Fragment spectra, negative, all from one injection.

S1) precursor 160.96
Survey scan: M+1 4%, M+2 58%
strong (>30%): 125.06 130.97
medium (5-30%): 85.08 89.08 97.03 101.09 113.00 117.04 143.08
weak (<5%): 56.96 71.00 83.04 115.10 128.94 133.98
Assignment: Ion formula probably C6H3Cl2O-. Possibly formed in the source. Eluted at 1337 s. Energy setting: 35.

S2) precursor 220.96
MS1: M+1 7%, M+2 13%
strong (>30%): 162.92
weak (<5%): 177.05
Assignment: Ion formula probably C8H5Cl2O3-. The selected precursor is its M+2 isotope peak. Eluted at 1306 s. Energy setting: 35.

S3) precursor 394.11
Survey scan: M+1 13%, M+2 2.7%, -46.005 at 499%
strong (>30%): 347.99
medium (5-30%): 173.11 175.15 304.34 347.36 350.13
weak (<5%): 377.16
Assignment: Ion formula probably C17H20N3O6S-. This ion alone may not settle the call. Eluted at 1199 s. Energy setting: 35.

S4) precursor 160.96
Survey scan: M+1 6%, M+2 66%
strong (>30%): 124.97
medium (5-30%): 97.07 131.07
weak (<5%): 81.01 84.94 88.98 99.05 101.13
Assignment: Ion formula C6H3Cl2O-; adduct and structure open. A better scan would help confirm this. Eluted at 2231 s. Energy setting: 35.

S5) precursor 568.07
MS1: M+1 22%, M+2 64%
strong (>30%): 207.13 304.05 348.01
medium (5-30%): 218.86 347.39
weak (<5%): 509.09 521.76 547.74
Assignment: Tentatively Rebeccamycin, COC1C(CO)OC(n2c3c(Cl)cccc3c3c4c(c5c6cccc(Cl)c6[nH]c5c32)C(O)=NC4=O)C(O)C1O (C27H21Cl2N3O7, [M-H]-). Eluted at 1303 s. Energy setting: 35.
Structure candidates for C27H21Cl2N3O7 [M-H]-, most likely first: 0.64 Rebeccamycin, COC1C(CO)OC(n2c3c(Cl)cccc3c3c4c(c5c6cccc(Cl)c6[nH]c5c32)C(O)=NC4=O)C(O)C1O; 0.36 not listed

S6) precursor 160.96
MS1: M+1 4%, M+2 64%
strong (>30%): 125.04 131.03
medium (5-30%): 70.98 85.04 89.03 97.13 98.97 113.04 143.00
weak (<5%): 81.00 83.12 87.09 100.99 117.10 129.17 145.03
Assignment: Ion formula probably C6H3Cl2O-. Possibly formed in the source. Eluted at 1305 s. Energy setting: 35.

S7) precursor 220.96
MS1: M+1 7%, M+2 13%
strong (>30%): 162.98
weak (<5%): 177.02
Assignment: Ion formula probably C8H5Cl2O3-. The selected precursor is its M+2 isotope peak. Eluted at 1216 s. Energy setting: 35.

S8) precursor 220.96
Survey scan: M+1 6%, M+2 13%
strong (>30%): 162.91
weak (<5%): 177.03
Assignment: Ion formula probably C8H5Cl2O3-. The selected precursor is its M+2 isotope peak. Eluted at 1260 s. Energy setting: 35.

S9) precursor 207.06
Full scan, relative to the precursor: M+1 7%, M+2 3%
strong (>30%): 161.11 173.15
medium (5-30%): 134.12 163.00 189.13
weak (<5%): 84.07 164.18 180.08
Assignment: Ion formula probably C10H11N2OS-. Possibly formed in the source. Eluted at 1690 s. Energy setting: 35.

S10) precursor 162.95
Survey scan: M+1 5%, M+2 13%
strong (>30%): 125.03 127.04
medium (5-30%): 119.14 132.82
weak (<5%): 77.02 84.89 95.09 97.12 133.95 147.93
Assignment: Ion formula probably C6H3Cl2O-. The selected precursor is its M+2 isotope peak. Eluted at 1706 s. Energy setting: 35.

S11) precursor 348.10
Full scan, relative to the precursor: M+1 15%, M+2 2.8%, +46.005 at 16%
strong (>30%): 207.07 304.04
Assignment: Tentatively Ampicillin, CC1(C)SC2C(NC(=O)C(N)c3ccccc3)C(=O)N2C1C(=O)O or a related isomer (C16H19N3O4S, [M-H]-). A better scan would help confirm this. Eluted at 1389 s. Energy setting: 35.
Structure candidates for C16H19N3O4S [M-H]-, most likely first: 0.68 Ampicillin, CC1(C)SC2C(NC(=O)C(N)c3ccccc3)C(=O)N2C1C(=O)O; 0.03 Penicillin T, CC1(C)SC2C(NC(=O)Cc3ccc(N)cc3)C(=O)N2C1C(=O)O; 0.29 not listed

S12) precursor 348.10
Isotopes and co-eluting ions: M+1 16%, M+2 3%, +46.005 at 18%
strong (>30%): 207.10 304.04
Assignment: Ion formula probably C16H18N3O4S-. A better scan would help confirm this. Eluted at 1191 s. Energy setting: 35.

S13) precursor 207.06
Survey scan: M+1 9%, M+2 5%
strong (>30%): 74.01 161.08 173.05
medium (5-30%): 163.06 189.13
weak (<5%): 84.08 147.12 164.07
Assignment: Ion formula probably C10H11N2OS-. Possibly formed in the source. Eluted at 1203 s. Energy setting: 35.

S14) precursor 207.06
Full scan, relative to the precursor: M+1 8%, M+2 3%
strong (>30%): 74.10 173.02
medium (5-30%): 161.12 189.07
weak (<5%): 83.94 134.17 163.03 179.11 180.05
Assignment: Ion formula probably C10H11N2OS-. Possibly formed in the source. Eluted at 1833 s. Energy setting: 35.

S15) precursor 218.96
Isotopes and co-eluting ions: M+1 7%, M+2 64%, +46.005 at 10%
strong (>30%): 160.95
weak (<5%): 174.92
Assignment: Ion formula C8H5Cl2O3-; adduct and structure open. A better scan would help confirm this. Eluted at 1216 s. Energy setting: 35.

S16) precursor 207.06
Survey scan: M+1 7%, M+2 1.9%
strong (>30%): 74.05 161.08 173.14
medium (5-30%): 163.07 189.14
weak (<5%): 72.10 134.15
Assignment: Ion formula probably C10H11N2OS-. Possibly formed in the source. Eluted at 1616 s. Energy setting: 35.

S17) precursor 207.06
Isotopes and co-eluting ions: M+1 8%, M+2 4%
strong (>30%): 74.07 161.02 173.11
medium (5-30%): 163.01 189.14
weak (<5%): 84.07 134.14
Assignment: Ion formula probably C10H11N2OS-. Possibly formed in the source. Eluted at 1257 s. Energy setting: 35.

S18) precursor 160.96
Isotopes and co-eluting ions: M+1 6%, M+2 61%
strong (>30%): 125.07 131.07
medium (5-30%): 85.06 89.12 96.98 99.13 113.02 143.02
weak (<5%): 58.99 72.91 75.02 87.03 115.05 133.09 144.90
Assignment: Ion formula C6H3Cl2O-; adduct and structure open. Possibly formed in the source. Eluted at 1374 s. Energy setting: 35.

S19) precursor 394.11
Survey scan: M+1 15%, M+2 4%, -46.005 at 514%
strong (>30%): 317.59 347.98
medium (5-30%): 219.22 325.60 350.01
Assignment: Ion formula probably C17H20N3O6S-. This ion alone may not settle the call. Eluted at 1254 s. Energy setting: 35.

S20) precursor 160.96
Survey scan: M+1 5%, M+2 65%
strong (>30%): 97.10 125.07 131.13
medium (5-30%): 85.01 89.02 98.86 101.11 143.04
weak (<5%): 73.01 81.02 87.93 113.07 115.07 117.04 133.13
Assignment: Ion formula probably C6H3Cl2O-. Possibly formed in the source. Eluted at 1635 s. Energy setting: 35.

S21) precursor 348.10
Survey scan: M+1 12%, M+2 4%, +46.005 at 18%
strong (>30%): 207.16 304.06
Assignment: Ion formula probably C16H18N3O4S-. A better scan would help confirm this. Eluted at 1216 s. Energy setting: 35.

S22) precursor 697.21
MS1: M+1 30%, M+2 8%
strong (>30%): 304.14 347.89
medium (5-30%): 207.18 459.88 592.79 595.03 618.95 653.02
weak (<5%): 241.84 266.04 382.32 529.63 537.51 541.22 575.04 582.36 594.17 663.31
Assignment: Ion formula probably C32H37N6O8S2-. This ion alone may not settle the call. Eluted at 1218 s. Energy setting: 35.

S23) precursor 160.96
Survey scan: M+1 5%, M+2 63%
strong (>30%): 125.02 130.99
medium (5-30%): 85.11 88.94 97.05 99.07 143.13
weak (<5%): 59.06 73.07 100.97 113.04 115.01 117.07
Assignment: Ion formula probably C6H3Cl2O-. Possibly formed in the source. Eluted at 1815 s. Energy setting: 35.

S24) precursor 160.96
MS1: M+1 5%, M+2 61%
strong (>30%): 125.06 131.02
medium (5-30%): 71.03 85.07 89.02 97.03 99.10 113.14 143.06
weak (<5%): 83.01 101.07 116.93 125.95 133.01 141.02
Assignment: Ion formula probably C6H3Cl2O-. A better scan would help confirm this. Eluted at 1234 s. Energy setting: 35.

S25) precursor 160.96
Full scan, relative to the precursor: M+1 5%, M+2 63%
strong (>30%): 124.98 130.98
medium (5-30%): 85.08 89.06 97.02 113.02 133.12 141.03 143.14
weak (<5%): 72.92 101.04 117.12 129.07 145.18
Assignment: Ion formula probably C6H3Cl2O-. Possibly formed in the source. Eluted at 1416 s. Energy setting: 35.

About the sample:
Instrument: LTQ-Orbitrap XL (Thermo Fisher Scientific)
Run details: blank injection
Dataset: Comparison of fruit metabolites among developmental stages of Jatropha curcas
